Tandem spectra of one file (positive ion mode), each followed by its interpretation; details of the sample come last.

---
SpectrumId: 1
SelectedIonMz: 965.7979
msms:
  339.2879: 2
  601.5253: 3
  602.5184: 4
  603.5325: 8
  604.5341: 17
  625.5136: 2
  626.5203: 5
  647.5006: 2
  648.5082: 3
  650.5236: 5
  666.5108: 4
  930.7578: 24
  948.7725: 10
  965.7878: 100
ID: Tentative composition C61H106NO7+. What was isolated is the M+1 isotope of that ion. Estimated probability 0.66. It comes off at 9.3 min.

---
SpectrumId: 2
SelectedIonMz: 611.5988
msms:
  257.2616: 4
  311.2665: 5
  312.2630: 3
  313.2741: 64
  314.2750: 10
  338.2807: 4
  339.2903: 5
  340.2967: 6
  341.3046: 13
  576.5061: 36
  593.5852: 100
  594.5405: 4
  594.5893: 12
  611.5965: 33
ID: Fragment formulas: 593.5852 C39H77O3+, 341.3046 C21H41O3+, 313.2741 C19H37O3+. Tentative composition C39H79O4+. Class: Glycerolipids. Estimated probability 0.86. It comes off at 9.2 min.

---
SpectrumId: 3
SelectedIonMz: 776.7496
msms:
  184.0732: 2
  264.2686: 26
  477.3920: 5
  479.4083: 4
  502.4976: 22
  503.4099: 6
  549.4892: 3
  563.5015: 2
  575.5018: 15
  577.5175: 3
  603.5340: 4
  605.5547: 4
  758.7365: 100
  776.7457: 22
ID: Peaks explained: 758.7365 C50H96NO3+, 502.4976 C34H64NO+, 264.2686 C18H34N+. Tentatively CCCCCCCCCCCCCC=CC(O)C(COC(=O)CCCCCCCCCCCCCCC)NC(=O)CCCCCCCCCCCCCCC or a related isomer (C50H97NO4, [M+H]+). Estimated probability 0.69. It comes off at 9.6 min.
Structure candidates for C50H97NO4 [M+H]+, most likely first: CCCCCCCCCCCCCC=CC(O)C(COC(=O)CCCCCCCCCCCCCCC)NC(=O)CCCCCCCCCCCCCCC 69%; CCCCCCCCCCCCCC=CC(O)C(CO)N(C(=O)CCCCCCCCCCCCCCC)C(=O)CCCCCCCCCCCCCCC 4%; none of these 27%

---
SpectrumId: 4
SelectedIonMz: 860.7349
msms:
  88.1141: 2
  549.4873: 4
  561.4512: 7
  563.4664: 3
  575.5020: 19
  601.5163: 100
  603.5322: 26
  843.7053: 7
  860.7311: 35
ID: Tentative composition C53H98NO7+. It comes off at 9.6 min.

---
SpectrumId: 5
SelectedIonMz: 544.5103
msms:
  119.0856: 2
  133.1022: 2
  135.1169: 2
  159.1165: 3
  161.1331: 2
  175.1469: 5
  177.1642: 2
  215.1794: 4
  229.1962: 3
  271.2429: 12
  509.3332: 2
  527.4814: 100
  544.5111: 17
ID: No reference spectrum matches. Tentative formulas, best first: C36H66NO2+ (score 0.74, explains 71%). It comes off at 9.1 min.

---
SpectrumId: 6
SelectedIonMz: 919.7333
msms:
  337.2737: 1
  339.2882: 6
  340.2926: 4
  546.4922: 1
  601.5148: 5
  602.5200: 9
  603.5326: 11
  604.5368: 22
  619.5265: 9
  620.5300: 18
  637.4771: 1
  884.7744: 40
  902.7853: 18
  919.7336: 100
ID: Composition C57H100NaO7+; not identified further. This ion alone may not settle the call. It comes off at 9.3 min.

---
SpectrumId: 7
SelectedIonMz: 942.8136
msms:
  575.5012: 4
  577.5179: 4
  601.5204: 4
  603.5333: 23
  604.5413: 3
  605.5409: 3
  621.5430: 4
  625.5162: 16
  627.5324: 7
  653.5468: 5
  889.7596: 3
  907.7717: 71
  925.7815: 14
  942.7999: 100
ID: C59H108NO7+; most likely C59H104O7 as [M+NH4]+. No structure assigned. Estimated probability 0.72. It comes off at 9.3 min.

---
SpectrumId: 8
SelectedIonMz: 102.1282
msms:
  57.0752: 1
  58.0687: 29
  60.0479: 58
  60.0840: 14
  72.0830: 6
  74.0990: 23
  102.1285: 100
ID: Tentative composition C6H16N+. Much of the strong signal is not assigned to this ion. It comes off at 9.4 min.

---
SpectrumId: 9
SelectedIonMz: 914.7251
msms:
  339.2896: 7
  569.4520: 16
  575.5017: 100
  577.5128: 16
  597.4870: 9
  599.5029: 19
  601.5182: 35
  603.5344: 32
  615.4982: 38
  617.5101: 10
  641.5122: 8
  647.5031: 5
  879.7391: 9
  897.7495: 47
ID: Main product ions: 615.4982 C39H67O5+, 603.5344 C39H71O4+, 601.5182 C39H69O4+, 575.5017 C37H67O4+. Tentative composition C59H96NO6+. It comes off at 9.6 min.

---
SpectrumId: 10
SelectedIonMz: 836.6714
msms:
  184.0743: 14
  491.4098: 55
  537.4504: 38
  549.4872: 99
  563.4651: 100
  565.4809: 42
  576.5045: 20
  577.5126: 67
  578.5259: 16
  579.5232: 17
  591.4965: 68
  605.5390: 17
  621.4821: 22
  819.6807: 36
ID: Tentative composition C53H90NO6+. Class: Glycerolipids. Estimated probability 0.87. It comes off at 9.2 min.

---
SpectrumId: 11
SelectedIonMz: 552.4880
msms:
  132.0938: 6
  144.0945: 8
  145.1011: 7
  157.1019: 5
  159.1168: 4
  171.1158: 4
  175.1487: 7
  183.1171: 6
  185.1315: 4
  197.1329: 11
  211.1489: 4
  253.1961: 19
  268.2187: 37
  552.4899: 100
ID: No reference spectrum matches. Formula: undetermined. Small ions: 159.1168 C12H15+, 157.1019 C12H13+, 145.1011 C11H13+. It comes off at 9.5 min.

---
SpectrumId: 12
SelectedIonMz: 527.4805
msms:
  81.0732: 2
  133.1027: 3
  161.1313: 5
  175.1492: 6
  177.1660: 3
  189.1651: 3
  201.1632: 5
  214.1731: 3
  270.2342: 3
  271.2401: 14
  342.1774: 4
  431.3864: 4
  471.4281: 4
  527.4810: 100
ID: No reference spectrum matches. Formula: undetermined. It comes off at 9.1 min.

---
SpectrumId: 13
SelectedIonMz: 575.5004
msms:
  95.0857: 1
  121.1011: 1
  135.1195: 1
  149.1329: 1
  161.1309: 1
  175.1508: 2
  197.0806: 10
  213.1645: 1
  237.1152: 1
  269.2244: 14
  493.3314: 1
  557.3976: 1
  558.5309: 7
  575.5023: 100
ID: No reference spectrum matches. Formula: undetermined. Small ions: 149.1329 C11H17+, 121.1011 C9H13+, 95.0857 C7H11+. It comes off at 9.4 min.

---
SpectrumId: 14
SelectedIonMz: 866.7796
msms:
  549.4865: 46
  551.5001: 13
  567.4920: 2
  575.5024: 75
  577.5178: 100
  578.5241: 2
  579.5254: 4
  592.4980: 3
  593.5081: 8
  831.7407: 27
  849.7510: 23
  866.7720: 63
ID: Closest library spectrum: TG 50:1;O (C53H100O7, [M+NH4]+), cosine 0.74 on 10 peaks; too weak to name it. Formula: undetermined. It comes off at 9.3 min.

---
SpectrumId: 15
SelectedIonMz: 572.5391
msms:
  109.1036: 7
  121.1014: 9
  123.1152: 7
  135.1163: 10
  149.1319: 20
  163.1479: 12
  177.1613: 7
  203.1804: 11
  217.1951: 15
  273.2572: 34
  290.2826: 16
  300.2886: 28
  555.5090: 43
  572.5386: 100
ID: Composition C38H70NO2+; not identified further. Estimated probability 0.95. It comes off at 9.2 min.

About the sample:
Study design: Mice fed a 5% ethanol diet for 10 days were injected with adenovirus expressing shRNA against Bmal1 or a control shRNA (Lacz) to test how Bmal1 knockdown affects liver metabolism. Liver tissue from each group was pooled. Pooled plasma, lipid standards and pooled experiment samples served as QC and standards.
Sample: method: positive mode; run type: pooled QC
Title: Metabolomics Workbench ST000674 - GNPS - Bmal1-ethanol based diet and liver injury
